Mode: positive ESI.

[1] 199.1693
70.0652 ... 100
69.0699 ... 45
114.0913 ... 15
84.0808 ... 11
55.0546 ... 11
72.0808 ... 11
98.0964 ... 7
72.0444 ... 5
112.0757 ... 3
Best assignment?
Small ions: 69.0699 C5H9+, 55.0546 C4H7+. Formula: undetermined. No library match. Eluted at 622 s.

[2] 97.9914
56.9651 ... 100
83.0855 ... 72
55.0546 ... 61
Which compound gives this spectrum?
Formula: undetermined. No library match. Eluted at 622 s.

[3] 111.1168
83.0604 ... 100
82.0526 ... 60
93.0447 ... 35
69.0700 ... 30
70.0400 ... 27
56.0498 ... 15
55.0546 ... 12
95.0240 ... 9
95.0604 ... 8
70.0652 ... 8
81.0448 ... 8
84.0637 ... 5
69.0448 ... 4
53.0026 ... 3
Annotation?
The ion is C8H15+. A better scan would help confirm this. Much of the strong signal is not assigned to this ion. Eluted at 622 s.

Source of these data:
Species: Escherichia coli
Acquired on: Exactive (Thermo Scientific)
Preparation in this study: Extraction with chloroform:methanol:water (1:3:1) for HILIC (ZIC-pHILIC) or 2:1 chloroform:methanol for lipids (C30 reverse phase); UltiMate 3000 RSLC coupled to Exactive Orbitrap.
Data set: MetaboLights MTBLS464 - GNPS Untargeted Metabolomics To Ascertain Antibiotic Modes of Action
